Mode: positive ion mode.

{"title": "F1", "pepmass": 478.3006, "chargeState": "1+", "mz_array": [99.045, 107.086, 125.096, 129.055, 189.115, 215.131, 227.127, 245.138, 255.163, 443.264], "intensity_array": [46, 62, 96, 42, 46, 72, 56, 78, 50, 100], "ion": ["C5H7O2+", "C8H11+", "", "C6H9O3+", "C12H15NO+•", "C14H17NO+•", "C12H19O4+", "C12H21O5+", "C17H21NO+•", "C23H39O8+ (H2O + NH3 lost)"]}
Result: Ion formula C23H44NO9+; adduct and structure open. This scan alone may not settle the call. (p = 0.98). tR 4.5 min.

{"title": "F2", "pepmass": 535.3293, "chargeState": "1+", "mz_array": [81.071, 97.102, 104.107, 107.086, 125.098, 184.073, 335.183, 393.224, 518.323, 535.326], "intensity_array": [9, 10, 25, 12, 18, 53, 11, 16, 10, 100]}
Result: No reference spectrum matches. No formula scored well. By mass alone: 107.086 C8H11+, 104.107 C5H14NO+, 97.102 C7H13+, 81.071 C6H9+. tR 4.5 min.

{"title": "F3", "pepmass": 399.2380, "chargeState": "1+", "mz_array": [81.070, 93.070, 95.086, 97.102, 107.086, 109.101, 125.096, 189.112, 227.131, 399.238], "intensity_array": [33, 31, 32, 60, 33, 100, 93, 48, 37, 59], "ion": ["C6H9+", "C7H9+", "C7H11+", "C7H13+", "C8H11+", "C8H13+", "", "C9H17O4+", "", "precursor"]}
Result: Likely formula C21H34O7 ([M+H]+, ion C21H35O7+). (p = 0.70). tR 4.5 min.

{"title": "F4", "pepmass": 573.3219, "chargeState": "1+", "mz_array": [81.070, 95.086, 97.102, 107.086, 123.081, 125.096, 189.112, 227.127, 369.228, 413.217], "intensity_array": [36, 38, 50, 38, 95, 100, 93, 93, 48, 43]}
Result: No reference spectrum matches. No formula scored well. By mass alone: 107.086 C8H11+, 97.102 C7H13+, 95.086 C7H11+, 81.070 C6H9+. tR 4.7 min.

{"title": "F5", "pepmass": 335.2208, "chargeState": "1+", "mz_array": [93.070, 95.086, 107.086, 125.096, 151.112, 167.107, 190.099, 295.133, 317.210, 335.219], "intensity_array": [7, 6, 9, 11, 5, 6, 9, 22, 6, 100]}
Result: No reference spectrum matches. No formula scored well. Losses from the precursor: H2O to 317.210. By mass alone: 151.112 C10H15O+, 107.086 C8H11+, 95.086 C7H11+, 93.070 C7H9+. tR 4.5 min.

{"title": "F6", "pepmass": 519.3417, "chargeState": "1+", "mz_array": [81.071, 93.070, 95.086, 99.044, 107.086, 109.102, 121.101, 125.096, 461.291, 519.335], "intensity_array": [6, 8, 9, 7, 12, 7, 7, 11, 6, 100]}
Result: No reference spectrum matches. Formula candidates: C29H47N2O6+, score 0.86. Under C29H47N2O6+: peaks explained: 461.291 C27H41O6+, 121.101 C9H13+, 109.102 C8H13+, 107.086 C8H11+, 99.044 C5H7O2+, 95.086 C7H11+, 93.070 C7H9+, 81.071 C6H9+. tR 4.5 min.

{"title": "F7", "pepmass": 237.1850, "chargeState": "1+", "mz_array": [81.070, 95.086, 105.034, 107.086, 109.101, 127.112, 137.096, 151.112, 163.075, 221.153], "intensity_array": [40, 43, 82, 35, 61, 37, 36, 58, 100, 36], "ion": ["C6H9+", "C7H11+", "C7H5O+", "C8H11+", "C8H13+", "C8H15O+", "C9H13O+", "C10H15O+ (C5H10O lost)", "", "C14H21O2+ (CH4 lost)"]}
Result: Likely formula C15H24O2 ([M+H]+, ion C15H25O2+). (p = 0.95). tR 4.4 min.
Chance of each structure for C15H24O2 [M+H]+: 17% Geranyl tiglate, CC=C(C)C(=O)OCC=C(C)CCC=C(C)C; 5% 3-methylbuta-1,3-dienyl 3,7-dimethyloct-6-enoate, C=C(C)C=COC(=O)CC(C)CCC=C(C)C; 3% 3,7-dimethylocta-2,4,6-trienyl 3-methylbutanoate, CC(C)=CC=CC(C)=CCOC(=O)CC(C)C; 75% not listed

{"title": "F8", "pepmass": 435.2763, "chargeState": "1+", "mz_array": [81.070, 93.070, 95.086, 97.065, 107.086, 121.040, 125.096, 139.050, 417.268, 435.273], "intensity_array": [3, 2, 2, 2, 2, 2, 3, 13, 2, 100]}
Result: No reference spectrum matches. Formula candidates: C24H40N2O3P+, score 0.22; C25H40ClN2O2+, score 0.14. Losses from the precursor: H2O to 417.268. By mass alone: 139.050 C6H7N2O2+, 107.086 C8H11+, 97.065 C6H9O+, 95.086 C7H11+, 93.070 C7H9+, 81.070 C6H9+. tR 4.6 min.

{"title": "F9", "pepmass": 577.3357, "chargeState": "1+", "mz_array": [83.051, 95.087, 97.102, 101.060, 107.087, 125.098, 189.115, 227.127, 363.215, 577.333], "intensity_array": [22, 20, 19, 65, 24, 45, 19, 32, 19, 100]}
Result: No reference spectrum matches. No formula scored well. By mass alone: 101.060 C5H9O2+, 97.102 C7H13+. tR 4.5 min.

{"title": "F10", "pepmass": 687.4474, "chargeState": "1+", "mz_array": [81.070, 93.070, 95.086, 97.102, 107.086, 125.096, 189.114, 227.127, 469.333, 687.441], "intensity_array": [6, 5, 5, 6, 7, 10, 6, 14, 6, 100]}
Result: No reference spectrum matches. No formula scored well. By mass alone: 107.086 C8H11+, 97.102 C7H13+, 95.086 C7H11+, 93.070 C7H9+, 81.070 C6H9+. tR 4.7 min.

{"title": "F11", "pepmass": 383.2438, "chargeState": "1+", "mz_array": [81.070, 83.086, 93.070, 95.086, 109.102, 110.105, 119.086, 155.107, 173.117, 383.244], "intensity_array": [12, 10, 11, 17, 100, 10, 12, 13, 26, 37], "ion": ["C6H9+", "C6H11+", "C7H9+", "C7H11+", "C8H13+", "", "C9H11+", "C9H15O2+", "C9H17O3+", "precursor"]}
Result: Tentative composition C21H35O6+. (p = 0.73). tR 4.7 min.

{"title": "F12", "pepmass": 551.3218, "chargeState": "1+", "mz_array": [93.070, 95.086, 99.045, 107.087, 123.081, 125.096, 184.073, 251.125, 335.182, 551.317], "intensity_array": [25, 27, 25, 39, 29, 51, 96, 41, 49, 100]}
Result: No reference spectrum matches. No formula scored well. By mass alone: 99.045 C5H7O2+, 95.086 C7H11+, 93.070 C7H9+. tR 4.4 min.

{"title": "F13", "pepmass": 301.2849, "chargeState": "1+", "mz_array": [81.070, 93.070, 95.086, 107.086, 109.101, 137.060, 153.127, 240.232, 241.235, 301.285], "intensity_array": [3, 3, 5, 2, 3, 3, 2, 100, 21, 12], "ion": ["", "", "C7H11+", "", "", "", "", "C15H30NO+ (C2H7NO lost)", "", "precursor"]}
Result: Likely lauramidopropyl dimethylamine oxide, CCCCCCCCCCCC(=O)NCCC[N+](C)(C)[O-] or a close isomer (C17H36N2O2, [M+H]+). (p = 0.74). tR 4.5 min.
Chance of each structure for C17H36N2O2 [M+H]+: 74% lauramidopropyl dimethylamine oxide, CCCCCCCCCCCC(=O)NCCC[N+](C)(C)[O-]; 26% not listed

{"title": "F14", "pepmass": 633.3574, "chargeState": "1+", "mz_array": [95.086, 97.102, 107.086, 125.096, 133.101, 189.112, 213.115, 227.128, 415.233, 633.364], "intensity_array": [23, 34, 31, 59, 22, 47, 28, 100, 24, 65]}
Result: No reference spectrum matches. No formula scored well. By mass alone: 133.101 C10H13+, 107.086 C8H11+, 97.102 C7H13+, 95.086 C7H11+. tR 4.6 min.

{"title": "F15", "pepmass": 650.3763, "chargeState": "1+", "mz_array": [97.102, 109.102, 125.096, 189.112, 227.128, 397.222, 399.238, 415.232, 427.233, 445.243], "intensity_array": [32, 20, 53, 60, 100, 20, 20, 24, 26, 34], "ion": ["C7H13+", "C8H13+", "", "C9H17O4+", "C12H19O4+", "C21H33O7+", "C21H35O7+", "C21H35O8+", "C22H35O8+", "C22H37O9+"]}
Result: Tentative composition C31H56NO13+. tR 4.7 min.

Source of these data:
Source given for the study: environmental samples
Acquired on: Q-Exactive
Preparation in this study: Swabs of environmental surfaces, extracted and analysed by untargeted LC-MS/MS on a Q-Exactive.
Material: environmental swab
Setting: human habitat
Study: MS Human Habitat Group 2
